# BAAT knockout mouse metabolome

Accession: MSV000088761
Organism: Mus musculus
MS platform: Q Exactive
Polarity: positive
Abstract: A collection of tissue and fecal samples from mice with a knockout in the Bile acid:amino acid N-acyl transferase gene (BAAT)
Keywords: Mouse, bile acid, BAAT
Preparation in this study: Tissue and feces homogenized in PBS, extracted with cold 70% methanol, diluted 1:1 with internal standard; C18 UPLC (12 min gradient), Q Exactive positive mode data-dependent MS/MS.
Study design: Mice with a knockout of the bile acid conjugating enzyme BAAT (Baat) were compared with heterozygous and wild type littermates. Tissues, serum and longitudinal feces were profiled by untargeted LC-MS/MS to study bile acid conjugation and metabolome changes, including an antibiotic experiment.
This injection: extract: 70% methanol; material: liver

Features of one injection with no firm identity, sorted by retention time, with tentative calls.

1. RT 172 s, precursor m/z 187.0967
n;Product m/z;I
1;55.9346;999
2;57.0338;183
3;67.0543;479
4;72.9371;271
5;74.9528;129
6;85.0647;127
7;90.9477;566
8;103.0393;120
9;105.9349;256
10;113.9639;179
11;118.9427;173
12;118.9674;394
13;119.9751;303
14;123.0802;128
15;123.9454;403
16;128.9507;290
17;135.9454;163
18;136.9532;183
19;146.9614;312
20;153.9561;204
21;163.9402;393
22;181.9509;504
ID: Reads as inorganic or metal-containing ion.

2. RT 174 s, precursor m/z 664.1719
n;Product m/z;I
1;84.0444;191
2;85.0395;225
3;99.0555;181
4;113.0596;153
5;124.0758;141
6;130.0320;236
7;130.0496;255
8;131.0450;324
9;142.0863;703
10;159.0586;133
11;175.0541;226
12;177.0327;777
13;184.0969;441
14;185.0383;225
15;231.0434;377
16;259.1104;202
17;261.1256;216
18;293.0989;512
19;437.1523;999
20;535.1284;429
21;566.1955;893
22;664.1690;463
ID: Losses from the precursor: H3PO4 to 566.1955, C5H7NO3 to 535.1284. Fragments with one fitting formula: 142.0863 C7H12NO2+, 130.0496 C5H8NO3+, 124.0758 C7H10NO+, 113.0596 C6H9O2+, 99.0555 C4H7N2O+, 85.0395 C3H5N2O+, 84.0444 C4H6NO+. Commonly read as 84.0444 (glutamate or glutamine fragment), though other structures fit.

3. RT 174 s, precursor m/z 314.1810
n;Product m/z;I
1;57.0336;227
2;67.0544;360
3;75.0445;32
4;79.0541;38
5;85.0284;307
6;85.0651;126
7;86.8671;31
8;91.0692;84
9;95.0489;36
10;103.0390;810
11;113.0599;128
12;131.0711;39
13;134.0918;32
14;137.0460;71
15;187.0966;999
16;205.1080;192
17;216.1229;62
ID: Tentative formulas, best first: C12H28NO8+, score 0.75. If right, neutral C12H24O8, [M+NH4]+. Under C12H28NO8+: fragments: 216.1229 C10H18NO4+, 205.1080 C9H17O5+, 187.0966 C9H15O4+, 113.0599 C6H9O2+, 103.0390 C4H7O3+, 85.0651 C5H9O+, 85.0284 C4H5O2+, 67.0544 C5H7+, 57.0336 C3H5O+.

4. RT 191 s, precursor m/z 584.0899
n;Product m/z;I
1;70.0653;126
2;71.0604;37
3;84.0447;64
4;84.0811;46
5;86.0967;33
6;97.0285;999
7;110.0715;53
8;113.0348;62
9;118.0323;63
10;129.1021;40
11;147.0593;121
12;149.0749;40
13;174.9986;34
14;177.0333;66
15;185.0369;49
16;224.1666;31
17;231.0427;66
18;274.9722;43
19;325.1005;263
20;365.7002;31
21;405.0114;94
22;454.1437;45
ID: [M+NH4]+ of C15H24N2O17P2; a weak lead is Uridine diphosphate glucose, O=c1nc(O)ccn1C1OC(COP(=O)(O)OP(=O)(O)OC2OC(CO)C(O)C(O)C2O)C(O)C1O or something close to it. Class: Pyrimidine nucleotides.
Assigned peaks: 70.0653 = C4H8N+ | 84.0447 = C4H6NO+ | 84.0811 = C5H10N+ | 97.0285 = C5H5O2+ | 110.0715 = C5H8N3+ | 113.0348 = C4H5N2O2+ | 185.0369 = C8H10O3P+ | 274.9722 = C5H9O9P2+ | 325.1005 = C7H22N2O10P+
Possible structures for C15H24N2O17P2 [M+NH4]+ (probability): Uridine diphosphate glucose, O=c1nc(O)ccn1C1OC(COP(=O)(O)OP(=O)(O)OC2OC(CO)C(O)C(O)C2O)C(O)C1O (0.50) | something else (0.50)

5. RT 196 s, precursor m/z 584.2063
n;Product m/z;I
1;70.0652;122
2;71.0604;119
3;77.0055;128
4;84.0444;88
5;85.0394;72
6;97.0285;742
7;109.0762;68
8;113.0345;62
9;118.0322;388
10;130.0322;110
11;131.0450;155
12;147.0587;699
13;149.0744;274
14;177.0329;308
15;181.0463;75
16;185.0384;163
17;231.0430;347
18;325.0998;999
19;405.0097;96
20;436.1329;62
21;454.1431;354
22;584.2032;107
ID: Ion C21H38N5O10S2+, likely [M+H]+ of C21H37N5O10S2; structure open. A better scan would help confirm this.
Assigned peaks: 70.0652 = C4H8N+ | 71.0604 = C3H7N2+ | 77.0055 = C2H5OS+ | 84.0444 = C4H6NO+ | 85.0394 = C3H5N2O+ | 97.0285 = C5H5O2+ | 109.0762 = C6H9N2+ | 113.0345 = C4H5N2O2+ | 118.0322 = C4H8NOS+ | 130.0322 = C5H8NOS+ | 131.0450 = C4H7N2O3+ | 147.0587 = C5H11N2OS+ | 149.0744 = C5H13N2OS+ | 231.0430 = C8H11N2O4S+ | 436.1329 = C15H26N5O6S2+ | 454.1431 = C15H28N5O7S2+ | 584.2032 = precursor
Possible structures for C21H37N5O10S2 [M+H]+ (probability): CC(C)(CO)C(O)C(=O)NCCC(=O)NCCSSCC(NC(=O)CCC(N)C(=O)O)C(=O)NCC(=O)O (in silico) (0.16) | something else (0.84)

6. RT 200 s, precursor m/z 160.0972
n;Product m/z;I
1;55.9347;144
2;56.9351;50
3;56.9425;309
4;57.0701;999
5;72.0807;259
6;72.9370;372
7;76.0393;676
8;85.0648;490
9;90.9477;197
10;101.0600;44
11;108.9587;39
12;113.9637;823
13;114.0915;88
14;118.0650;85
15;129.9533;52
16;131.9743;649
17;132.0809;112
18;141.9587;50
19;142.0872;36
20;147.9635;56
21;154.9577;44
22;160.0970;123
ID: Ion C7H14NO3+, likely [M+H]+ of C7H13NO3; structure open.

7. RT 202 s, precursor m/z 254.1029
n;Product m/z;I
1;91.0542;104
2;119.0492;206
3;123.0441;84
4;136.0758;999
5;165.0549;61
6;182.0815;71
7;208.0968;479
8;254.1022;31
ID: Tentatively N-Lactoyl-tyrosine (N-Lac-Tyr), CC(O)C(=O)NC(Cc1ccc(O)cc1)C(=O)O (C12H15NO5, [M+H]+). Class: Carboxylic acids and derivatives.
Assigned peaks: 91.0542 = C7H7+ | 119.0492 = C8H7O+ | 123.0441 = C7H7O2+ | 136.0758 = C8H10NO+ | 165.0549 = C9H9O3+ loss of C3H7NO2 | 182.0815 = C9H12NO3+ loss of C3H4O2 | 208.0968 = C11H14NO3+ loss of CH2O2 | 254.1022 = precursor
Possible structures for C12H15NO5 [M+H]+ (probability): N-Lactoyl-tyrosine (N-Lac-Tyr), CC(O)C(=O)NC(Cc1ccc(O)cc1)C(=O)O (0.65) | something else (0.35)

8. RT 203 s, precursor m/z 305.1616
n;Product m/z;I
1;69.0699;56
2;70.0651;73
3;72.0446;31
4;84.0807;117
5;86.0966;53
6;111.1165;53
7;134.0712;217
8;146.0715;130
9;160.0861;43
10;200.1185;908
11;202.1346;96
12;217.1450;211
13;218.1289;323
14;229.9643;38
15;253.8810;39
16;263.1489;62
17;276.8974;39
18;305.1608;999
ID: Fragments with one fitting formula: 146.0715 C8H8N3+, 134.0712 C7H8N3+, 111.1165 C8H15+, 86.0966 C5H12N+, 84.0807 C5H10N+, 70.0651 C4H8N+, 69.0699 C5H9+. Tentative formulas, best first: C15H21N4O3+, score 0.26.

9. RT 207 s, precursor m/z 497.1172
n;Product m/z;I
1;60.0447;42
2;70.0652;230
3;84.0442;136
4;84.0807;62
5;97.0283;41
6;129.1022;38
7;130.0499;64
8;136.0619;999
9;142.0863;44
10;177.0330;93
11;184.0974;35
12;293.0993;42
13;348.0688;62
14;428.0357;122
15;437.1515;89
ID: Fragments with one fitting formula: 136.0619 C5H6N5+, 130.0499 C5H8NO3+, 84.0807 C5H10N+, 84.0442 C4H6NO+, 70.0652 C4H8N+. Commonly read as 136.0619 (protonated adenine), 70.0652 (proline immonium), though other structures fit.

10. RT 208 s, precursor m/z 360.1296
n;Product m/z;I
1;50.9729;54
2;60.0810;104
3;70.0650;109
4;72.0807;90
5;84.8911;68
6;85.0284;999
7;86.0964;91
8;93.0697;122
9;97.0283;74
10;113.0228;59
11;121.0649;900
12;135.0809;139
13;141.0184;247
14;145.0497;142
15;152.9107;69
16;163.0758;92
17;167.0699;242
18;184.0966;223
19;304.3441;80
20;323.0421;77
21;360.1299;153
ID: Ion formula probably C15H22NO9+. A better scan would help confirm this.
Assigned peaks: 85.0284 = C4H5O2+ | 93.0697 = C7H9+ | 97.0283 = C5H5O2+ | 113.0228 = C5H5O3+ | 121.0649 = C8H9O+ | 135.0809 = C9H11O+ | 141.0184 = C6H5O4+ | 145.0497 = C6H9O4+ | 163.0758 = C10H11O2+ | 167.0699 = C9H11O3+ | 184.0966 = C9H14NO3+ | 360.1299 = precursor

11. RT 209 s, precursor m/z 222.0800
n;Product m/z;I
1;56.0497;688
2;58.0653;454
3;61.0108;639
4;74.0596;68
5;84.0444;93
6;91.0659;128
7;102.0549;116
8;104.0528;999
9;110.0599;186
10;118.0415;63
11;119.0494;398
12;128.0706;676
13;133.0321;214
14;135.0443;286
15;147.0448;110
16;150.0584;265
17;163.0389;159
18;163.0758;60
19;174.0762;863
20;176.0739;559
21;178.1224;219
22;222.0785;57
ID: [M+H]+ of C8H15NO4S, probably N-lactoyl-Methionine, CSCCC(NC(=O)C(C)O)C(=O)O. Class: Carboxylic acids and derivatives.
Assigned peaks: 56.0497 = C3H6N+ | 58.0653 = C3H8N+ | 61.0108 = C2H5S+ | 74.0596 = C3H8NO+ | 84.0444 = C4H6NO+ | 102.0549 = C4H8NO2+ | 104.0528 = C4H10NS+ | 110.0599 = C6H8NO+ | 119.0494 = C8H7O+ | 128.0706 = C6H10NO2+ loss of C2H6O2S | 133.0321 = C5H9O2S+ loss of C3H7NO2 | 135.0443 = C8H7O2+ loss of H9NO2S | 150.0584 = C5H12NO2S+ loss of C3H4O2 | 174.0762 = C7H12NO4+ loss of CH4S | 176.0739 = C7H14NO2S+ loss of CH2O2 | 222.0785 = precursor
Possible structures for C8H15NO4S [M+H]+ (probability): N-lactoyl-Methionine, CSCCC(NC(=O)C(C)O)C(=O)O (0.74) | something else (0.26)

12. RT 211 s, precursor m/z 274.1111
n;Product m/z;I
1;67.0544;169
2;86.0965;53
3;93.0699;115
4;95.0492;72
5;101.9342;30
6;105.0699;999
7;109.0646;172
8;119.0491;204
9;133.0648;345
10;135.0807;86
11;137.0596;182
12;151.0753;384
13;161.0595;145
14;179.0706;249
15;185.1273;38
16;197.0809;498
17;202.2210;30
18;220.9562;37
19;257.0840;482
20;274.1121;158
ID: Ion formula probably C12H20NO4S+.
Assigned peaks: 67.0544 = C5H7+ | 93.0699 = C7H9+ | 95.0492 = C6H7O+ | 105.0699 = C8H9+ | 109.0646 = C7H9O+ | 119.0491 = C8H7O+ | 133.0648 = C9H9O+ | 135.0807 = C9H11O+ | 137.0596 = C8H9O2+ | 151.0753 = C9H11O2+ | 161.0595 = C10H9O2+ | 179.0706 = C10H11O3+ loss of C2H9NOS | 197.0809 = C10H13O4+ loss of C2H7NS | 257.0840 = C12H17O4S+ loss of NH3 | 274.1121 = precursor

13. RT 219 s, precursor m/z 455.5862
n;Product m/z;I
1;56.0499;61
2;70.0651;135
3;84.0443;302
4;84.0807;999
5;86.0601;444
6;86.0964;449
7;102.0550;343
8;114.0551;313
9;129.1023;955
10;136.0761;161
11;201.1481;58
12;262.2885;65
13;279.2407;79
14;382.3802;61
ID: Fragments with one fitting formula: 136.0761 C8H10NO+, 114.0551 C5H8NO2+, 102.0550 C4H8NO2+, 86.0964 C5H12N+, 86.0601 C4H8NO+, 84.0807 C5H10N+, 84.0443 C4H6NO+, 70.0651 C4H8N+, 56.0499 C3H6N+. Commonly read as 136.0761 (tyrosine immonium), 86.0964 (leucine or isoleucine immonium), 84.0807 (lysine or pipecolate immonium), though other structures fit.

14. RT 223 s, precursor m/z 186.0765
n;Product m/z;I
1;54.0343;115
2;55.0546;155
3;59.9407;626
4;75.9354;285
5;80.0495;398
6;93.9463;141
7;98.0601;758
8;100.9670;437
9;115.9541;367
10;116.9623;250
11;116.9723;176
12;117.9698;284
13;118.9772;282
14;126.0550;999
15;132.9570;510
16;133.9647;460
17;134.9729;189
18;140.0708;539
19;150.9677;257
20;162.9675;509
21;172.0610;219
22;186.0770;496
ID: The ion is C8H12NO4+. A better scan would help confirm this. Much of the strong signal is not assigned to this ion.

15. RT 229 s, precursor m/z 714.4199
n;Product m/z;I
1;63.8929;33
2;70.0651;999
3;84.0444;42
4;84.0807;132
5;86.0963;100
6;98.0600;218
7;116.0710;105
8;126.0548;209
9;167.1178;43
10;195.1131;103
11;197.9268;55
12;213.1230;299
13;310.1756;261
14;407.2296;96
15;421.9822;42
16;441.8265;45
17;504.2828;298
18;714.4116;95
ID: Fragments with one fitting formula: 126.0548 C6H8NO2+, 116.0710 C5H10NO2+, 98.0600 C5H8NO+, 86.0963 C5H12N+, 84.0807 C5H10N+, 70.0651 C4H8N+. Commonly read as 70.0651 (proline immonium), though other structures fit.

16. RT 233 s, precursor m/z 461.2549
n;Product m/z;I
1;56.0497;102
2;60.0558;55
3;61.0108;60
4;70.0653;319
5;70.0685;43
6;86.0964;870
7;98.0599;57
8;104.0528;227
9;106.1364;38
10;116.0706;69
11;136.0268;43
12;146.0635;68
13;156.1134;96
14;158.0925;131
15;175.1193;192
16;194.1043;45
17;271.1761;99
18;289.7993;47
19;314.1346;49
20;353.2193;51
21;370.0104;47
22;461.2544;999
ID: Ion C19H37N6O5S+, likely [M+H]+ of C19H36N6O5S; structure open.
Assigned peaks: 56.0497 = C3H6N+ | 61.0108 = C2H5S+ | 70.0653 = C4H8N+ | 86.0964 = C5H12N+ | 98.0599 = C5H8NO+ | 104.0528 = C4H10NS+ | 116.0706 = C5H10NO2+ | 146.0635 = C6H12NOS+ | 156.1134 = C7H14N3O+ | 158.0925 = C6H12N3O2+ | 175.1193 = C6H15N4O2+ | 194.1043 = C8H12N5O+ | 271.1761 = C12H23N4O3+ | 353.2193 = C17H29N4O4+ | 461.2544 = precursor

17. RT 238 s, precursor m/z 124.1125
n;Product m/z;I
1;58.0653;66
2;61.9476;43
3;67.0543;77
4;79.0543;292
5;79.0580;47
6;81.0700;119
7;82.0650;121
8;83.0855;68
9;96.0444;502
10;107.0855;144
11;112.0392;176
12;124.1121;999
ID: Ion formula probably C8H14N+.
Assigned peaks: 58.0653 = C3H8N+ loss of C5H6 | 67.0543 = C5H7+ loss of C3H7N | 79.0543 = C6H7+ loss of C2H7N | 81.0700 = C6H9+ loss of C2H5N | 82.0650 = C5H8N+ loss of C3H6 | 83.0855 = C6H11+ loss of C2H3N | 107.0855 = C8H11+ loss of NH3 | 124.1121 = precursor

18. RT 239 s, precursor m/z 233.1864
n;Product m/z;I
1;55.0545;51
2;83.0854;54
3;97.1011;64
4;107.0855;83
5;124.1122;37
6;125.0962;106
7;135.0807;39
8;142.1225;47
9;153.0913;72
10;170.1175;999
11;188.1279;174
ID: Ion C11H25N2O3+, likely [M+NH4]+ of C11H21NO3; structure open.
Assigned peaks: 55.0545 = C4H7+ | 83.0854 = C6H11+ | 97.1011 = C7H13+ | 107.0855 = C8H11+ | 125.0962 = C8H13O+ | 142.1225 = C8H16NO+ loss of C3H9NO2 | 170.1175 = C9H16NO2+ loss of C2H9NO | 188.1279 = C9H18NO3+ loss of C2H7N
Possible structures for C11H21NO3 [M+NH4]+ (probability): ethyl 9-amino-9-oxononanoate, CCOC(=O)CCCCCCCC(N)=O (0.11) | something else (0.89)

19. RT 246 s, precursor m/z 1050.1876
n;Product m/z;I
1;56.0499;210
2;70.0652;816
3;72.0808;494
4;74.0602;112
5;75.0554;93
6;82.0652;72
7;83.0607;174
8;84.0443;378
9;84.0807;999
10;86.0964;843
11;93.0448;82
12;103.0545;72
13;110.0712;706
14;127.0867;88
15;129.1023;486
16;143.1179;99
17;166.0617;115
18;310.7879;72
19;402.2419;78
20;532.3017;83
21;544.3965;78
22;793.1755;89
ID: Fragments with one fitting formula: 143.1179 C7H15N2O+, 127.0867 C6H11N2O+, 110.0712 C5H8N3+, 103.0545 C8H7+, 93.0448 C5H5N2+, 86.0964 C5H12N+, 84.0807 C5H10N+, 84.0443 C4H6NO+, 83.0607 C4H7N2+, 82.0652 C5H8N+, 75.0554 C2H7N2O+, 74.0602 C3H8NO+, 72.0808 C4H10N+, 70.0652 C4H8N+, 56.0499 C3H6N+. Commonly read as 110.0712 (histidine immonium), 86.0964 (leucine or isoleucine immonium), 84.0807 (lysine or pipecolate immonium), though other structures fit.

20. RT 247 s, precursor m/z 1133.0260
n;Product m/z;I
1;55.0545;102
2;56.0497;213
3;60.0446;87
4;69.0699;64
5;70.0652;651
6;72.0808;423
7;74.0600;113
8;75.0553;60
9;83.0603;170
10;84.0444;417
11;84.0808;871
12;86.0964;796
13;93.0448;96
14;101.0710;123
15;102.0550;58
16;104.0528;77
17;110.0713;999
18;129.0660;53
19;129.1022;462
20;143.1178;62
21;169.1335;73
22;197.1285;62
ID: Fragments with one fitting formula: 169.1335 C9H17N2O+, 143.1178 C7H15N2O+, 129.0660 C5H9N2O2+, 110.0713 C5H8N3+, 102.0550 C4H8NO2+, 101.0710 C4H9N2O+, 93.0448 C5H5N2+, 86.0964 C5H12N+, 84.0808 C5H10N+, 84.0444 C4H6NO+, 83.0603 C4H7N2+, 75.0553 C2H7N2O+, 74.0600 C3H8NO+, 72.0808 C4H10N+, 70.0652 C4H8N+, 69.0699 C5H9+, 60.0446 C2H6NO+, 56.0497 C3H6N+, 55.0545 C4H7+. Commonly read as 110.0713 (histidine immonium), 86.0964 (leucine or isoleucine immonium), 84.0808 (lysine or pipecolate immonium), though other structures fit.

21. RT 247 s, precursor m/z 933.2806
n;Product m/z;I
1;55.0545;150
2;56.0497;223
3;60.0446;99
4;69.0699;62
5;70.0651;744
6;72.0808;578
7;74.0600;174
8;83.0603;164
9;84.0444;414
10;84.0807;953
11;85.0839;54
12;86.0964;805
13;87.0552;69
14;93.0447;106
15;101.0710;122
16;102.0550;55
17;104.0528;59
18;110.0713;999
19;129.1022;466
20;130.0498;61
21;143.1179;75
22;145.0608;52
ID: Fragments with one fitting formula: 145.0608 C5H9N2O3+, 143.1179 C7H15N2O+, 130.0498 C5H8NO3+, 110.0713 C5H8N3+, 102.0550 C4H8NO2+, 101.0710 C4H9N2O+, 93.0447 C5H5N2+, 87.0552 C3H7N2O+, 86.0964 C5H12N+, 84.0807 C5H10N+, 84.0444 C4H6NO+, 83.0603 C4H7N2+, 74.0600 C3H8NO+, 72.0808 C4H10N+, 70.0651 C4H8N+, 69.0699 C5H9+, 60.0446 C2H6NO+, 56.0497 C3H6N+, 55.0545 C4H7+. Commonly read as 110.0713 (histidine immonium), 86.0964 (leucine or isoleucine immonium), 84.0807 (lysine or pipecolate immonium), though other structures fit.

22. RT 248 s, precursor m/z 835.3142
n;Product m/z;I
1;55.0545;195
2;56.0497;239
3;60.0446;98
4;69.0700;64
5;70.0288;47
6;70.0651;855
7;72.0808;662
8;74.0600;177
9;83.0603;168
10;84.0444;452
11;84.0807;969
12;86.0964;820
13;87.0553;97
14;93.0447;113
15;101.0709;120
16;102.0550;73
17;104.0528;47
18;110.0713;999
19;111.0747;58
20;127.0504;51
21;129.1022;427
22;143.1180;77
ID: Fragments with one fitting formula: 143.1180 C7H15N2O+, 127.0504 C5H7N2O2+, 110.0713 C5H8N3+, 102.0550 C4H8NO2+, 101.0709 C4H9N2O+, 93.0447 C5H5N2+, 87.0553 C3H7N2O+, 86.0964 C5H12N+, 84.0807 C5H10N+, 84.0444 C4H6NO+, 83.0603 C4H7N2+, 74.0600 C3H8NO+, 72.0808 C4H10N+, 70.0651 C4H8N+, 69.0700 C5H9+, 60.0446 C2H6NO+, 56.0497 C3H6N+, 55.0545 C4H7+. Commonly read as 110.0713 (histidine immonium), 86.0964 (leucine or isoleucine immonium), 84.0807 (lysine or pipecolate immonium), though other structures fit.
